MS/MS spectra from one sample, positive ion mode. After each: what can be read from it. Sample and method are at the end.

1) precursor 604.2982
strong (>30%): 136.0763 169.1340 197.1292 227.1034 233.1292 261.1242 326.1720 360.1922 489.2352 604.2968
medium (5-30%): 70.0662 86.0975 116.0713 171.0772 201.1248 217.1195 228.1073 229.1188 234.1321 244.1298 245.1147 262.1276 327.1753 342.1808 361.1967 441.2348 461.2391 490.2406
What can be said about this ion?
Likely beta-casochemotide-1, CC(C)C(NC(=O)C1CCCN1C(=O)C(N)Cc1ccc(O)cc1)C(=O)NC(CCC(=O)O)C(=O)N1CCCC1C(=O)O or a close isomer (C29H41N5O9, [M+H]+). Class: Polypeptides. Confidence 0.73. It comes off at 2.7 min.
Peak formulas, by exact mass: m/z 604.2968 C29H42N5O9+ precursor | m/z 489.2352 C24H33N4O7+ | m/z 461.2391 C20H35N3O9+• | m/z 360.1922 C16H28N2O7+• | m/z 342.1808 C16H26N2O6+• | m/z 326.1720 C15H24N3O5+ | m/z 261.1242 C14H17N2O3+ | m/z 245.1147 C10H17N2O5+ | m/z 244.1298 C10H18N3O4+ | m/z 233.1292 C13H17N2O2+ | m/z 229.1188 C10H17N2O4+ | m/z 227.1034 C10H15N2O4+ | m/z 217.1195 C9H17N2O4+ | m/z 201.1248 C9H17N2O3+ | m/z 197.1292 C10H17N2O2+ | m/z 171.0772 C7H11N2O3+ | m/z 169.1340 C9H17N2O+ | m/z 136.0763 C8H10NO+ | m/z 116.0713 C5H10NO2+ | m/z 86.0975 C5H12N+ | m/z 70.0662 C4H8N+
Ranked candidates for C29H41N5O9 [M+H]+: beta-casochemotide-1, CC(C)C(NC(=O)C1CCCN1C(=O)C(N)Cc1ccc(O)cc1)C(=O)NC(CCC(=O)O)C(=O)N1CCCC1C(=O)O, p=73% | other, p=27%

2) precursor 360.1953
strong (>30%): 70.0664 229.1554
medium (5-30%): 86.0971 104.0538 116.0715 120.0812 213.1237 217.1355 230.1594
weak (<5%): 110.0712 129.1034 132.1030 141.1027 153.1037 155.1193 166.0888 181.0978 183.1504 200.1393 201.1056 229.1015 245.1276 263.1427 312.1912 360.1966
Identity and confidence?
Likely formula C16H29N3O4S ([M+H]+, ion C16H30N3O4S+). Confidence 0.87. It comes off at 2.7 min.
Peak formulas, by exact mass: m/z 360.1966 C16H30N3O4S+ precursor | m/z 229.1554 C11H21N2O3+ | m/z 217.1355 C13H17N2O+ | m/z 213.1237 C10H17N2O3+ | m/z 183.1504 C10H19N2O+ | m/z 120.0812 C8H10N+ | m/z 116.0715 C5H10NO2+ | m/z 104.0538 C4H10NS+ | m/z 86.0971 C5H12N+ | m/z 70.0664 C4H8N+
Ranked candidates for C16H29N3O4S [M+H]+: Met-Pro-Leu, CSCCC(N)C(=O)N1CCCC1C(=O)NC(CC(C)C)C(=O)O, p=20% | Met-Pro-Ile, CCC(C)C(NC(=O)C1CCCN1C(=O)C(N)CCSC)C(=O)O, p=17% | other, p=63%

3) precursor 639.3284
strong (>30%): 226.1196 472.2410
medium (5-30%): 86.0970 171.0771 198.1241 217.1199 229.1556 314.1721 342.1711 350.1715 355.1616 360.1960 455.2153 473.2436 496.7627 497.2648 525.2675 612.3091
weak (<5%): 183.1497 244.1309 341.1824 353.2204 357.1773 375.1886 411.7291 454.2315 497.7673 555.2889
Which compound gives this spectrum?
By mass alone: 171.0771 C7H11N2O3+, 86.0970 C5H12N+. It comes off at 2.7 min.

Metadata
Sample origin: Bacteroides thetaiotaomicron
Acquired on: impact HD
Preparation in this study: Anaerobic culture in diluted BHI, 48 h; extraction with 50% methanol-water; UltiMate 3000 UPLC, Kinetex C18 column (50x2.1 mm, 1.7 um), Bruker Maxis Impact Q-TOF, ESI positive mode.
Study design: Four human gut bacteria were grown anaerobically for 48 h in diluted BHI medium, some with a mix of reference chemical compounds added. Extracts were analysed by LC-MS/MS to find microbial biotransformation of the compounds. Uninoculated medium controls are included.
Run details: setting: anaerobic; extract: methanol-water (1:1); material: bacterial culture; treatment: reference chemical compound mix; time: 48 h; medium: diluted BHI; strain: VPI-5482
Project: Human Gut Bacteria Pilot Biotransformation 48h
MassIVE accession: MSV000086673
